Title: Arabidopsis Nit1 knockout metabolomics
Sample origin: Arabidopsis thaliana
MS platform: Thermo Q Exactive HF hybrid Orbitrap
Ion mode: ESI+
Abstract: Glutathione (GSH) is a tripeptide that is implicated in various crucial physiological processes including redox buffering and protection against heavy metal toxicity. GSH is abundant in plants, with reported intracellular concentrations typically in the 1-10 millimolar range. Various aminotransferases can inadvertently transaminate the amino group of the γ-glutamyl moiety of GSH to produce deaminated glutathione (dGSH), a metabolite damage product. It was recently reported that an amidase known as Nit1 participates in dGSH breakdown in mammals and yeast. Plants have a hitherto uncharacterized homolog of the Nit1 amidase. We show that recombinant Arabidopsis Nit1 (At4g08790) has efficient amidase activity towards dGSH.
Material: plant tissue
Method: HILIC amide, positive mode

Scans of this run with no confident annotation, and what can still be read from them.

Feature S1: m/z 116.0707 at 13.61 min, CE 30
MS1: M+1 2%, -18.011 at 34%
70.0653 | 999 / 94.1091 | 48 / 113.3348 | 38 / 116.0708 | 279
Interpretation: Neutral losses: CH2O2 to 70.0653. Likely formula C5H9NO2 ([M+H]+, ion C5H10NO2+). This scan alone may not settle the call.
Structure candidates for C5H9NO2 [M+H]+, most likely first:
Proline, O=C(O)C1CCCN1 0.32
other 0.68

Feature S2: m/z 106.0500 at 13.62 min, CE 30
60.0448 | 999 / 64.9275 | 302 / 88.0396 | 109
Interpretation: Neutral losses: H2O to 88.0396, CH2O2 to 60.0448. Main product ions: 88.0396 C3H6NO2+, 60.0448 C2H6NO+. Tentatively SERINE, NC(CO)C(=O)O (C3H7NO3, [M+H]+). Class: Carboxylic acids and derivatives.
Structure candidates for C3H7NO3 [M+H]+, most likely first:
SERINE, NC(CO)C(=O)O 0.62
other 0.38

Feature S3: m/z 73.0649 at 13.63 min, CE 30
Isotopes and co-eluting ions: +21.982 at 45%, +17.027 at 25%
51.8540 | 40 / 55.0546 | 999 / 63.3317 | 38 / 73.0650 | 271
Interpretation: Neutral losses: H2O to 55.0546. The ion is C4H9O+. This scan alone may not settle the call.
Structure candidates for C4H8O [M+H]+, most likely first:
2-methylpropanal, CC(C)C=O 0.14
Butanone, CCC(C)=O 0.08
Butanal, CCCC=O 0.03
other 0.75

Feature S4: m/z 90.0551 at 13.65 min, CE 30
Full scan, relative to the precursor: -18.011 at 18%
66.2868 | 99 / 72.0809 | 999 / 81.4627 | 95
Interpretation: The ion is C3H8NO2+. This scan alone may not settle the call. Much of the strong signal is not assigned to this ion.

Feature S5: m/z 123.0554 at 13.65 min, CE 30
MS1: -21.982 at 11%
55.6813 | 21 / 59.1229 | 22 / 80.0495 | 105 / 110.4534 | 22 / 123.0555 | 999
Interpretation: Neutral losses: HNCO to 80.0495. Tentatively Nicotinamide, NC(=O)c1cccnc1 (C6H6N2O, [M+H]+). This scan alone may not settle the call.
Structure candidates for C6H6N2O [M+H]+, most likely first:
Nicotinamide, NC(=O)c1cccnc1 0.56
Isonicotinamide, NC(=O)c1ccncc1 0.13
other 0.31

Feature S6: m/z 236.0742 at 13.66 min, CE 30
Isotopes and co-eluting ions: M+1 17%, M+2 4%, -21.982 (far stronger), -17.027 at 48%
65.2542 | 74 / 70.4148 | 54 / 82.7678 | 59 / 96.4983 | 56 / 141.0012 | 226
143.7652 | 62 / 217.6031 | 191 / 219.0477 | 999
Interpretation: Neutral losses: NH3 to 219.0477. Diphenylsulfone, O=S(=O)(c1ccccc1)c1ccccc1; C12H10O2S, [M+NH4]+. No standard was run. Class: Benzene and substituted derivatives.
Structure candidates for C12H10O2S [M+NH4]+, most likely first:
Diphenylsulfone, O=S(=O)(c1ccccc1)c1ccccc1 0.95
other 0.05

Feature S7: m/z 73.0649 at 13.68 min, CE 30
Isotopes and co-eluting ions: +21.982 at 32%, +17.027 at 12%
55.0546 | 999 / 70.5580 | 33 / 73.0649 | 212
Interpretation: Neutral losses: H2O to 55.0546. Likely formula C4H8O ([M+H]+, ion C4H9O+). This scan alone may not settle the call.
Structure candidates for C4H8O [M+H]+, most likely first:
Butanone, CCC(C)=O 0.42
2-methylpropanal, CC(C)C=O 0.10
other 0.48

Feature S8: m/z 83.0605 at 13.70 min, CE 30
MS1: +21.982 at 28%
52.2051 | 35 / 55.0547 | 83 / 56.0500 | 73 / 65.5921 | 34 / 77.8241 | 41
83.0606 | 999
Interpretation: Neutral losses: HCN to 56.0500. Likely formula C4H6N2 ([M+H]+, ion C4H7N2+).

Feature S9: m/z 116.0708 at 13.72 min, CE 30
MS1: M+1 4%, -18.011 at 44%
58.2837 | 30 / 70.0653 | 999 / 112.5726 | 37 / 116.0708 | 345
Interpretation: Neutral losses: CH2O2 to 70.0653. Likely formula C5H9NO2 ([M+H]+, ion C5H10NO2+). This scan alone may not settle the call.
Structure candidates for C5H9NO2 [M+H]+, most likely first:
Proline, O=C(O)C1CCCN1 0.32
other 0.68

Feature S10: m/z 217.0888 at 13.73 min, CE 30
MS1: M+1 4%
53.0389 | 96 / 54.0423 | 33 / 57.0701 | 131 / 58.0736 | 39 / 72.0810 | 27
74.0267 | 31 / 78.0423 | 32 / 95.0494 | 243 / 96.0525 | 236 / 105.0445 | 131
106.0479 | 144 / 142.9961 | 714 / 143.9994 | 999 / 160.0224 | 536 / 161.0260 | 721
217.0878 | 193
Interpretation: Likely magnesium adduct ion: MgC4H16N3O4Na+.

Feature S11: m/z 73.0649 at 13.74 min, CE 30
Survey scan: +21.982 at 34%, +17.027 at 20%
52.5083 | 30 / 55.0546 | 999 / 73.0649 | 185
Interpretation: Neutral losses: H2O to 55.0546. The ion is C4H9O+. This scan alone may not settle the call.
Structure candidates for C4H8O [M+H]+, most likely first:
2-methylpropanal, CC(C)C=O 0.13
Butanone, CCC(C)=O 0.07
Butanal, CCCC=O 0.03
other 0.77

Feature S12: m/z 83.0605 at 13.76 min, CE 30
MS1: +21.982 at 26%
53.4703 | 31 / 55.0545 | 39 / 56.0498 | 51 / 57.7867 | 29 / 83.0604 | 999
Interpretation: Neutral losses: HCN to 56.0498. Likely formula C4H6N2 ([M+H]+, ion C4H7N2+).

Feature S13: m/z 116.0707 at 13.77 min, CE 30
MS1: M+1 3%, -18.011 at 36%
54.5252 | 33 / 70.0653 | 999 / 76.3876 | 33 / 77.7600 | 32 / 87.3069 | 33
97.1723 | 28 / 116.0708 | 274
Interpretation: Neutral losses: CH2O2 to 70.0653. Likely formula C5H9NO2 ([M+H]+, ion C5H10NO2+). Class: Carboxylic acids and derivatives. This scan alone may not settle the call.
Structure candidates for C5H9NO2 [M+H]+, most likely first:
Proline, O=C(O)C1CCCN1 0.32
other 0.68

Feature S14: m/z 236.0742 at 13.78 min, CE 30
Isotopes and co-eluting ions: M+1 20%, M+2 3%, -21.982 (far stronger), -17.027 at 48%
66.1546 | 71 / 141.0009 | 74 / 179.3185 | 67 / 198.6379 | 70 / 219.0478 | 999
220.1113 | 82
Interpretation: Neutral losses: NH3 to 219.0478. Tentatively Diphenylsulfone, O=S(=O)(c1ccccc1)c1ccccc1 (C12H10O2S, [M+NH4]+).
Structure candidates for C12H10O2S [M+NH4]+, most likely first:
Diphenylsulfone, O=S(=O)(c1ccccc1)c1ccccc1 0.65
other 0.35

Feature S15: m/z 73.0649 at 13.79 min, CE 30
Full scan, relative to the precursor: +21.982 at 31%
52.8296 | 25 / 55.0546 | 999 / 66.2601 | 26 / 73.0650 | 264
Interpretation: Neutral losses: H2O to 55.0546. The ion is C4H9O+. This scan alone may not settle the call.
Structure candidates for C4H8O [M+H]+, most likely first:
2-methylpropanal, CC(C)C=O 0.13
Butanone, CCC(C)=O 0.07
Butanal, CCCC=O 0.03
other 0.77

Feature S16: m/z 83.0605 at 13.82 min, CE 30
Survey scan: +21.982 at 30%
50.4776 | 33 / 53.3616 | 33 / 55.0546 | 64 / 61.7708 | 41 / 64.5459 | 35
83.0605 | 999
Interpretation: The ion is C4H7N2+. This scan alone may not settle the call.

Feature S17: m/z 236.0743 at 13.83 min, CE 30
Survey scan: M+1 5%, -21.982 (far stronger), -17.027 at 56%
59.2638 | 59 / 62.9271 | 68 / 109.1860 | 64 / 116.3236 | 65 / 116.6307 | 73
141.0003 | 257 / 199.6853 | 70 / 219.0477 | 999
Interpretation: Neutral losses: NH3 to 219.0477. Best ion formula, uncertain: C12H14NO2S+.

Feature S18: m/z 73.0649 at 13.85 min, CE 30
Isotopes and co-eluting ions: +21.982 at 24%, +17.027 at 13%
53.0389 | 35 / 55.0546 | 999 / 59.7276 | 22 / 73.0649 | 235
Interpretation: Neutral losses: H2O to 55.0546. Likely formula C4H8O ([M+H]+, ion C4H9O+).
Structure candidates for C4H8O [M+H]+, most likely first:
Butanal, CCCC=O 0.18
2-methylpropanal, CC(C)C=O 0.09
Butanone, CCC(C)=O 0.07
Cyclobutanol, OC1CCC1 0.05
Tetrahydrofuran, C1CCOC1 0.03
other 0.58

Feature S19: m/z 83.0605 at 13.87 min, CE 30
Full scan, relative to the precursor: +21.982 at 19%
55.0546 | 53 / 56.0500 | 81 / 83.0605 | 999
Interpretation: Neutral losses: HCN to 56.0500. Likely formula C4H6N2 ([M+H]+, ion C4H7N2+).
Structure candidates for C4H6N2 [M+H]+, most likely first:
Fomepizole, Cc1cn[nH]c1 0.21
4-methylimidazole, Cc1cnc[nH]1 0.05
N-methylpyrazole, Cn1cccn1 0.04
5-methyl-1H-pyrazole, Cc1ccn[nH]1 0.03
1-Methylimidazole, Cn1ccnc1 0.03
other 0.64

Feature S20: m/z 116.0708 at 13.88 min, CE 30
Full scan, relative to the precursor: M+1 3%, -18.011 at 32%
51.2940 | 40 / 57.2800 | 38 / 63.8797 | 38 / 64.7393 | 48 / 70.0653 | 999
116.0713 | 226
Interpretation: Neutral losses: CH2O2 to 70.0653. Likely formula C5H9NO2 ([M+H]+, ion C5H10NO2+). Class: Carboxylic acids and derivatives. This scan alone may not settle the call.
Structure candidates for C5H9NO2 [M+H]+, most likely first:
Proline, O=C(O)C1CCCN1 0.32
other 0.68

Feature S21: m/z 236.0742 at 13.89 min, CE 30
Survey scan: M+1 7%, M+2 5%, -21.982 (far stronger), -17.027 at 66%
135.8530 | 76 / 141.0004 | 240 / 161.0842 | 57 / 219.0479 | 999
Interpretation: Neutral losses: NH3 to 219.0479. [M+NH4]+ of C12H10O2S, probably Diphenylsulfone, O=S(=O)(c1ccccc1)c1ccccc1.
Structure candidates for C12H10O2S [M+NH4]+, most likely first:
Diphenylsulfone, O=S(=O)(c1ccccc1)c1ccccc1 0.74
other 0.26

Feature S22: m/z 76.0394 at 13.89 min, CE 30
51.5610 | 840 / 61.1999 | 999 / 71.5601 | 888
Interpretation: The ion is C2H6NO2+. This scan alone may not settle the call. Much of the strong signal is not assigned to this ion.
